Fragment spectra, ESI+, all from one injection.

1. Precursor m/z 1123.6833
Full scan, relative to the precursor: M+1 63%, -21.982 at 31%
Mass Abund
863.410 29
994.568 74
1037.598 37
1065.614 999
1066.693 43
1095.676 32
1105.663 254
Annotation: Tentatively Aureobasidin A, CCC(C)C1NC(=O)C2CCCN2C(=O)C(Cc2ccccc2)N(C)C(=O)C(Cc2ccccc2)NC(=O)C(C(C)C)N(C)C(=O)C(C(C)CC)OC(=O)C(C(C)(C)O)N(C)C(=O)C(CC(C)C)NC(=O)C(C(C)C)N(C)C1=O or a related isomer (C60H92N8O11, [M+Na]+). Another ion of the same compound would help confirm this. Confidence 0.53. Eluted at 253 s. Energy setting: 35.

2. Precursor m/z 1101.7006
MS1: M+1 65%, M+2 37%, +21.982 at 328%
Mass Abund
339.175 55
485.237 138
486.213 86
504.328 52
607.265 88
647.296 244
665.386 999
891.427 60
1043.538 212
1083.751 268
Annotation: Tentatively Aureobasidin A, CCC(C)C1NC(=O)C2CCCN2C(=O)C(Cc2ccccc2)N(C)C(=O)C(Cc2ccccc2)NC(=O)C(C(C)C)N(C)C(=O)C(C(C)CC)OC(=O)C(C(C)(C)O)N(C)C(=O)C(CC(C)C)NC(=O)C(C(C)C)N(C)C1=O or a related isomer (C60H92N8O11, [M+H]+). Confidence 0.57. Eluted at 255 s. Energy setting: 35.
Ranked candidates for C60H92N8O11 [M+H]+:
  Aureobasidin A, CCC(C)C1NC(=O)C2CCCN2C(=O)C(Cc2ccccc2)N(C)C(=O)C(Cc2ccccc2)NC(=O)C(C(C)C)N(C)C(=O)C(C(C)CC)OC(=O)C(C(C)(C)O)N(C)C(=O)C(CC(C)C)NC(=O)C(C(C)C)N(C)C1=O: 0.57
  CCC(C)C1OC(=O)C(C(C)(C)O)N(C)C(=O)C(CC(C)C)NC(=O)C(C(C)C)N(C)C(=O)C(CC(C)C)NC(=O)C2CCCN2C(=O)C(Cc2ccccc2)N(C)C(=O)C(Cc2ccccc2)NC(=O)C(C(C)C)N(C)C1=O: 0.09
  CCC(C)C1NC(=O)C2CCCN2C(=O)C(Cc2ccccc2)N(C)C(=O)C(Cc2ccccc2)NC(=O)C(C(C)C)N(C)C(=O)C(C(C)CC)OC(=O)C(C(O)CC)N(C)C(=O)C(CC(C)C)NC(=O)C(C(C)C)N(C)C1=O: 0.06
  CCC(C)C1N=C(O)C2CCCN2C(=O)C(C(O)c2ccccc2)N(C)C(=O)C(Cc2ccccc2)N=C(O)C(C(C)C)N(C)C(=O)C(C(C)CC)OC(=O)C(C(C)C)N(C)C(=O)C(CC(C)C)N=C(O)C(C(C)C)N(C)C1=O: 0.05
  something else: 0.23

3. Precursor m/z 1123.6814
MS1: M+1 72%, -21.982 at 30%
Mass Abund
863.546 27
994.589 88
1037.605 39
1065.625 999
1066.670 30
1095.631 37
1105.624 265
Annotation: Tentatively Aureobasidin A, CCC(C)C1NC(=O)C2CCCN2C(=O)C(Cc2ccccc2)N(C)C(=O)C(Cc2ccccc2)NC(=O)C(C(C)C)N(C)C(=O)C(C(C)CC)OC(=O)C(C(C)(C)O)N(C)C(=O)C(CC(C)C)NC(=O)C(C(C)C)N(C)C1=O or a related isomer (C60H92N8O11, [M+Na]+). Another ion of the same compound would help confirm this. Confidence 0.53. Eluted at 257 s. Energy setting: 35.

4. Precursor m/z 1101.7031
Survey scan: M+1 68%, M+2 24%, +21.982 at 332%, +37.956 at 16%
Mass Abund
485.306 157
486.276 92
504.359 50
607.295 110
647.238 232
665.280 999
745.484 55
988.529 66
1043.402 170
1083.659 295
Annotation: Tentatively Aureobasidin A, CCC(C)C1NC(=O)C2CCCN2C(=O)C(Cc2ccccc2)N(C)C(=O)C(Cc2ccccc2)NC(=O)C(C(C)C)N(C)C(=O)C(C(C)CC)OC(=O)C(C(C)(C)O)N(C)C(=O)C(CC(C)C)NC(=O)C(C(C)C)N(C)C1=O or a related isomer (C60H92N8O11, [M+H]+). Confidence 0.58. Eluted at 288 s. Energy setting: 35.

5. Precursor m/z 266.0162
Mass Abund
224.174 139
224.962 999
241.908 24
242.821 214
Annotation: Likely inorganic or metal-containing ion. Confidence 0.65. Eluted at 310 s. Energy setting: 35.

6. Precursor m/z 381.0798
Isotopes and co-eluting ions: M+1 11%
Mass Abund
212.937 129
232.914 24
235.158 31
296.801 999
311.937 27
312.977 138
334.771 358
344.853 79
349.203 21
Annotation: Likely inorganic or metal-containing ion. Confidence 0.65. Eluted at 345 s. Energy setting: 35.

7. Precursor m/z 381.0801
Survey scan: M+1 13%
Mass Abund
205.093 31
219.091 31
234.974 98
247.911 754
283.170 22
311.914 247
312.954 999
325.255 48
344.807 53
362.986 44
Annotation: Likely inorganic or metal-containing ion. Confidence 0.65. Eluted at 354 s. Energy setting: 35.

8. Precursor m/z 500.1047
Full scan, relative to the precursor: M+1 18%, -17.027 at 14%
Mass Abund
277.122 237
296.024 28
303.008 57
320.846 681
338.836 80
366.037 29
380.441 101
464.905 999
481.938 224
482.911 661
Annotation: Likely inorganic or metal-containing ion. Confidence 0.65. Eluted at 434 s. Energy setting: 35.

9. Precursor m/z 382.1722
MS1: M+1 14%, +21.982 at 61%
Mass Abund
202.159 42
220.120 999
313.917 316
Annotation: Neutral losses: C6H10O5 to 220.120. Tentatively Zeatin-o-glucoside, CC(=CCNc1ncnc2nc[nH]c12)COC1OC(CO)C(O)C(O)C1O or a related isomer (C16H23N5O6, [M+H]+). A better scan would help confirm this. Confidence 0.56. Eluted at 1020 s. Energy setting: 35.
Ranked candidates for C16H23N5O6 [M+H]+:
  Zeatin-o-glucoside, CC(=CCNc1ncnc2nc[nH]c12)COC1OC(CO)C(O)C(O)C1O: 0.56
  zeatin-7-N-glucoside, CC(=CCNc1ncnc2ncn(C3OC(CO)C(O)C(O)C3O)c12)CO: 0.03
  something else: 0.41

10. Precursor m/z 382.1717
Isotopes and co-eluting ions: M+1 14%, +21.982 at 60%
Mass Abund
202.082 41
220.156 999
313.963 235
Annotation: Tentatively Zeatin-o-glucoside, CC(=CCNc1ncnc2nc[nH]c12)COC1OC(CO)C(O)C(O)C1O or a related isomer (C16H23N5O6, [M+H]+). A better scan would help confirm this. Confidence 0.56. Eluted at 1024 s. Energy setting: 35.
Ranked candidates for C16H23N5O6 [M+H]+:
  Zeatin-o-glucoside, CC(=CCNc1ncnc2nc[nH]c12)COC1OC(CO)C(O)C(O)C1O: 0.56
  zeatin-7-N-glucoside, CC(=CCNc1ncnc2ncn(C3OC(CO)C(O)C(O)C3O)c12)CO: 0.03
  something else: 0.41

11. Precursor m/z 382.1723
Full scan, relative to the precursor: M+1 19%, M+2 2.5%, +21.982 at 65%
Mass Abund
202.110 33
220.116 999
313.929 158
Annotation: Tentatively Zeatin-o-glucoside, CC(=CCNc1ncnc2nc[nH]c12)COC1OC(CO)C(O)C(O)C1O or a related isomer (C16H23N5O6, [M+H]+). Confidence 0.60. Eluted at 1026 s. Energy setting: 35.
Ranked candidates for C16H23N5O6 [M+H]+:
  Zeatin-o-glucoside, CC(=CCNc1ncnc2nc[nH]c12)COC1OC(CO)C(O)C(O)C1O: 0.60
  zeatin-7-N-glucoside, CC(=CCNc1ncnc2ncn(C3OC(CO)C(O)C(O)C3O)c12)CO: 0.04
  something else: 0.36

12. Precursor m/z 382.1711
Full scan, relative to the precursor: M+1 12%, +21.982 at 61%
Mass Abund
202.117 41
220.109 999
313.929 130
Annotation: Tentatively Zeatin-o-glucoside, CC(=CCNc1ncnc2nc[nH]c12)COC1OC(CO)C(O)C(O)C1O or a related isomer (C16H23N5O6, [M+H]+). A better scan would help confirm this. Confidence 0.56. Eluted at 1027 s. Energy setting: 35.
Ranked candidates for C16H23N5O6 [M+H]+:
  Zeatin-o-glucoside, CC(=CCNc1ncnc2nc[nH]c12)COC1OC(CO)C(O)C(O)C1O: 0.56
  zeatin-7-N-glucoside, CC(=CCNc1ncnc2ncn(C3OC(CO)C(O)C(O)C3O)c12)CO: 0.03
  something else: 0.41

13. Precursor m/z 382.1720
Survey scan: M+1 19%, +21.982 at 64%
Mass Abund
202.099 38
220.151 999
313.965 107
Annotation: Tentative composition C16H24N5O6+. A better scan would help confirm this. Eluted at 1031 s. Energy setting: 35.

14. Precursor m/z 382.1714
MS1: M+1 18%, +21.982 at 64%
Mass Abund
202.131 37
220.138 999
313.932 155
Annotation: Tentatively Zeatin-o-glucoside, CC(=CCNc1ncnc2nc[nH]c12)COC1OC(CO)C(O)C(O)C1O or a related isomer (C16H23N5O6, [M+H]+). A better scan would help confirm this. Confidence 0.56. Eluted at 1032 s. Energy setting: 35.
Ranked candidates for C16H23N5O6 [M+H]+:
  Zeatin-o-glucoside, CC(=CCNc1ncnc2nc[nH]c12)COC1OC(CO)C(O)C(O)C1O: 0.56
  zeatin-7-N-glucoside, CC(=CCNc1ncnc2ncn(C3OC(CO)C(O)C(O)C3O)c12)CO: 0.03
  something else: 0.41

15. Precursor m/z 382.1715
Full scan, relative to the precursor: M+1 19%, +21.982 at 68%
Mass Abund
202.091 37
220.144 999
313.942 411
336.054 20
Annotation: Tentatively Zeatin-o-glucoside, CC(=CCNc1ncnc2nc[nH]c12)COC1OC(CO)C(O)C(O)C1O or a related isomer (C16H23N5O6, [M+H]+). A better scan would help confirm this. Confidence 0.56. Eluted at 1035 s. Energy setting: 35.
Ranked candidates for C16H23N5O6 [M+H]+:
  Zeatin-o-glucoside, CC(=CCNc1ncnc2nc[nH]c12)COC1OC(CO)C(O)C(O)C1O: 0.56
  zeatin-7-N-glucoside, CC(=CCNc1ncnc2ncn(C3OC(CO)C(O)C(O)C3O)c12)CO: 0.03
  something else: 0.41

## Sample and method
Source given for the study: Eucalyptus camaldulensis
MS platform: LTQ-FT (Thermo Fisher Scientific)
Run details: organism: Eucalyptus camaldulensis; isolate: KDRI2022_SE32_EC0001; tissue: leaf
Dataset: Eucalyptus camaldulensis leaf metabolite analysis
Repository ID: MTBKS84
